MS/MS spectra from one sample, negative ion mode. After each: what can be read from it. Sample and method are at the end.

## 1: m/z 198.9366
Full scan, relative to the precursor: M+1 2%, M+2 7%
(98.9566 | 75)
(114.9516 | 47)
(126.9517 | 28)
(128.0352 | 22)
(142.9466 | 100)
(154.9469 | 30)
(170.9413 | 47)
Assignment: Reads as inorganic or metal-containing ion. Estimated probability 0.80. Observed at 1.7 min. CE 30.

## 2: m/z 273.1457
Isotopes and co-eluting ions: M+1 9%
(69.0511 | 59)
(74.0246 | 28) [C2H4NO2-]
(117.0194 | 24) [C4H5O4-]
(128.0354 | 66) [C5H6NO3-]
(131.0827 | 39) [C5H11N2O2-]
(186.1252 | 23)
(188.0563 | 39) [C7H10NO5- (loss of C5H11N)]
(213.1244 | 43) [C10H17N2O3- (loss of C2H4O2)]
(227.0662 | 34)
(230.1149 | 100)
Assignment: Composition C12H21N2O5-; not identified further. Class: Carboxylic acids and derivatives. This scan alone may not settle the call. Estimated probability 0.91. Observed at 1.4 min. CE 30.

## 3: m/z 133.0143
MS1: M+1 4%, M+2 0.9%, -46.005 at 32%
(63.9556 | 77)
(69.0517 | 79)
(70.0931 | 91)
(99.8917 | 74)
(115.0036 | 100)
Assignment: Composition C4H5O5-; not identified further. Some main peaks are unassigned, so the spectrum may be mixed. Observed at 1.1 min. CE 30.

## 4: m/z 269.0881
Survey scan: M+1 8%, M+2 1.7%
(89.0244 | 100) [C3H5O3-]
(224.9892 | 5)
Assignment: Ion formula probably C9H17O9-. Estimated probability 0.87. Observed at 1.1 min. CE 30.

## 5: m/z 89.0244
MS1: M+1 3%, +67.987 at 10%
(60.9931 | 2) [CHO3- (loss of C2H4)]
(71.0138 | 3) [C3H3O2- (loss of H2O)]
(87.0087 | 3)
(89.0244 | 100) [precursor]
Assignment: Tentatively Lactic acid, CC(O)C(=O)O or a related isomer (C3H6O3, [M-H]-). Estimated probability 0.53. Observed at 1.5 min. CE 30.
Ranked candidates for C3H6O3 [M-H]-: Lactic acid, CC(O)C(=O)O 0.22; Dihydroxyacetone, O=C(CO)CO 0.06; not listed 0.72

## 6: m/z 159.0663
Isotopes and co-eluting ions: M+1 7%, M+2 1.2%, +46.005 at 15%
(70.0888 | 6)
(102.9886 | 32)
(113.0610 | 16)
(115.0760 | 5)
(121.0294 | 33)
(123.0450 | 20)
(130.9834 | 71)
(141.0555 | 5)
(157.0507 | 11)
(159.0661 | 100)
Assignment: Composition C7H11O4-; not identified further. Observed at 1.1 min. CE 30.

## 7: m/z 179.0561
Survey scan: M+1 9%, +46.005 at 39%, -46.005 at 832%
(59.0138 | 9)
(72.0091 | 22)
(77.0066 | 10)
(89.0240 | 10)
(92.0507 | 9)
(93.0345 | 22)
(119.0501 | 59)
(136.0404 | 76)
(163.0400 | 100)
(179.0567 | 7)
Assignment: Ion formula probably C6H11O6-. Some main peaks are unassigned, so the spectrum may be mixed. Observed at 1.3 min. CE 30.

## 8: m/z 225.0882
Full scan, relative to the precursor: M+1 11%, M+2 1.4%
(82.0298 | 55) [C4H4NO-]
(112.0403 | 8) [C5H6NO2-]
(153.0554 | 7) [C8H9O3- (loss of C2H4N2O)]
(153.0668 | 6) [C7H9N2O2- (loss of C3H4O2)]
(181.0981 | 100) [C9H13N2O2- (loss of CO2)]
(225.0882 | 89) [precursor]
Assignment: Tentatively PyroGlu-Pro, O=C1CCC(C(=O)N2CCCC2C(=O)O)N1 or a related isomer (C10H14N2O4, [M-H]-). Class: Carboxylic acids and derivatives. Estimated probability 0.55. Observed at 1.6 min. CE 30.
Ranked candidates for C10H14N2O4 [M-H]-: PyroGlu-Pro, O=C1CCC(C(=O)N2CCCC2C(=O)O)N1 0.55; CC1NC(C(=O)N2CCCC2C(=O)O)=CO1 0.05; not listed 0.40

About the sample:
Instrument: Thermo Scientific Q Exactive Plus
